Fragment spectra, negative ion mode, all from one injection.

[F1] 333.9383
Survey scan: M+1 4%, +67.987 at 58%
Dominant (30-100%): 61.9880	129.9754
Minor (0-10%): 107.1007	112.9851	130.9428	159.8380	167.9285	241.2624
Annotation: Probably not a sample metabolite as such: salt cluster ion, C4H4NO11Na4-. (p = 0.94). RT 9.3 min. Energy setting: 35.

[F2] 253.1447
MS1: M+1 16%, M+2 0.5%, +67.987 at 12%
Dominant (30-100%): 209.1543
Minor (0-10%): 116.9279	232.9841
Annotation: Tentatively C=C1C(=O)OC(CCCCCCCC)C1C(=O)O (C14H22O4, [M-H]-). (p = 0.61). RT 9.3 min. Energy setting: 35.
Ranked candidates for C14H22O4 [M-H]-: 61% C=C1C(=O)OC(CCCCCCCC)C1C(=O)O; 39% something else

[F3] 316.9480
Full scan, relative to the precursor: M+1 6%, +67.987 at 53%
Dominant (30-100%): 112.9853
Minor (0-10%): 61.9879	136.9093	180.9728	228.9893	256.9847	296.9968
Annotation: Likely inorganic or metal-containing ion. (p = 0.80). RT 9.3 min. Energy setting: 35.

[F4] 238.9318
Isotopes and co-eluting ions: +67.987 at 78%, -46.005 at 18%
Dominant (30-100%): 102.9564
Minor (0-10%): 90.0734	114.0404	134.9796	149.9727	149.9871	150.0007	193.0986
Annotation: Probably not a sample metabolite as such: salt cluster ion, C3H3O6ClNa3-. This scan alone may not settle the call. (p = 0.93). RT 9.3 min. Energy setting: 35.

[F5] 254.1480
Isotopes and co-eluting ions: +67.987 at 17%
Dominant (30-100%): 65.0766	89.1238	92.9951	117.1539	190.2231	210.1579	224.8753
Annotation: Tentative composition C14H21O4-. What was isolated is the M+1 isotope of that ion. RT 9.3 min. Energy setting: 35.

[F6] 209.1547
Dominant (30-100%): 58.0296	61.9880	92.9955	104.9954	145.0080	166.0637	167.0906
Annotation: Tentative composition C13H21O2-. Much of the strong signal is not assigned to this ion. The spectrum may be mixed. RT 9.3 min. Energy setting: 35.

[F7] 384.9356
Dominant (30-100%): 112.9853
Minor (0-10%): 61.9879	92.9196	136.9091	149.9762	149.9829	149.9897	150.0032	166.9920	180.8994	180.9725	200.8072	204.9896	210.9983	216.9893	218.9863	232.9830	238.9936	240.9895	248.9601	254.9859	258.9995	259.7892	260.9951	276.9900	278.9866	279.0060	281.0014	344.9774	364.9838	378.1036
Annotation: Probably not a sample metabolite as such: salt cluster ion, C6O6F9Na2-. (p = 0.96) The spectrum may be mixed. RT 9.3 min. Energy setting: 35.

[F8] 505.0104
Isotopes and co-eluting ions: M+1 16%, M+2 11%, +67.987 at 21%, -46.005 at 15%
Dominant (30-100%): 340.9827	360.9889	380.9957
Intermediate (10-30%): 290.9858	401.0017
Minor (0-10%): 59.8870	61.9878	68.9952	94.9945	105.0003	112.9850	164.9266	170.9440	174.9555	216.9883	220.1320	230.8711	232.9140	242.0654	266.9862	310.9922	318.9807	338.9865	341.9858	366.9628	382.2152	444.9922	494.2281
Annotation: Likely inorganic or metal-containing ion. (p = 0.80). RT 9.3 min. Energy setting: 35.

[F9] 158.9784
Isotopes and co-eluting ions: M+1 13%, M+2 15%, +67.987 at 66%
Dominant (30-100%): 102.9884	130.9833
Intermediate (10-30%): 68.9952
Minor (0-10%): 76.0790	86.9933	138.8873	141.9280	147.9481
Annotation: Probably not a sample metabolite as such: magnesium adduct ion, MgC3H3O6-. (p = 0.86). RT 9.4 min. Energy setting: 35.

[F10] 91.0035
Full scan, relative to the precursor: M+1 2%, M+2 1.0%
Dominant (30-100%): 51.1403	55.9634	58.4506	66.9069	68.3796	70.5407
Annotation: Likely inorganic or metal-containing ion. This scan alone may not settle the call. (p = 0.78). RT 9.4 min. Energy setting: 35.

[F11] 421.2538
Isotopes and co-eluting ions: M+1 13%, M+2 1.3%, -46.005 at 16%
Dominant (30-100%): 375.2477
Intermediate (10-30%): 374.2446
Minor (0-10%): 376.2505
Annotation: The ion is C22H34N3O5-. What was isolated is the M+1 isotope of that ion. RT 9.5 min. Energy setting: 35.

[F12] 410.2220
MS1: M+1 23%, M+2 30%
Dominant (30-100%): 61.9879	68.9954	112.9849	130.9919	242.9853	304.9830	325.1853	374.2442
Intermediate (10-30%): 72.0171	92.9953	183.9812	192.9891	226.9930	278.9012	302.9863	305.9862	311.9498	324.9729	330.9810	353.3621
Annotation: Tentative composition C21H33ClN3O3-. Another ion of the same compound would help confirm this. Much of the strong signal is not assigned to this ion. RT 9.5 min. Energy setting: 35.

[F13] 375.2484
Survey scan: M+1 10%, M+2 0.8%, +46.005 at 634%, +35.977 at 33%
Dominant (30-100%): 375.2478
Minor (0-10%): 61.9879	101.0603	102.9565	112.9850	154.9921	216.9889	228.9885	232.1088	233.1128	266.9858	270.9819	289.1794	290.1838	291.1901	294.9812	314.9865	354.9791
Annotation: Tentative composition C21H32N3O3-. What was isolated is the M+1 isotope of that ion. RT 9.5 min. Energy setting: 35.

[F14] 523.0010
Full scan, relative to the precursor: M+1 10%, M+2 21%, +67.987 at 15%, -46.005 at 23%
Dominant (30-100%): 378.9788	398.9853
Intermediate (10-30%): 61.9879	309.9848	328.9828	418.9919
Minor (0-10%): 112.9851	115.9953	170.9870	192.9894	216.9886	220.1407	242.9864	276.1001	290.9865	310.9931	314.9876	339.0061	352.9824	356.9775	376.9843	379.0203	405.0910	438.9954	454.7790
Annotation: Likely inorganic or metal-containing ion. (p = 0.80). RT 9.5 min. Energy setting: 35.

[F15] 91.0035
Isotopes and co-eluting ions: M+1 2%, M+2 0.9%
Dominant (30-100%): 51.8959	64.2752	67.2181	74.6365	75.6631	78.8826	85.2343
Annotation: Likely inorganic or metal-containing ion. This scan alone may not settle the call. (p = 0.78). RT 9.5 min. Energy setting: 35.

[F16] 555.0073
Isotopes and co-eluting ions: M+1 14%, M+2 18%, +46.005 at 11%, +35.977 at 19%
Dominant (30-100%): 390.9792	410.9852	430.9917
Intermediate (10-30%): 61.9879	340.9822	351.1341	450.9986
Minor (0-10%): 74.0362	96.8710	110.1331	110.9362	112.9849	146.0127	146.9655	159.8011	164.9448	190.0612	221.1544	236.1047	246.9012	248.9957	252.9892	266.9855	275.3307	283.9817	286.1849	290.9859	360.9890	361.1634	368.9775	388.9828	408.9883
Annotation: Likely inorganic or metal-containing ion. (p = 0.80). RT 9.5 min. Energy setting: 35.

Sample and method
Organism or sample type: Vibrio cholerae
MS platform: Thermo Fusion Orbitrap
Method: rp neg
Material: bacterial cells
Strain: N16961 background
Sample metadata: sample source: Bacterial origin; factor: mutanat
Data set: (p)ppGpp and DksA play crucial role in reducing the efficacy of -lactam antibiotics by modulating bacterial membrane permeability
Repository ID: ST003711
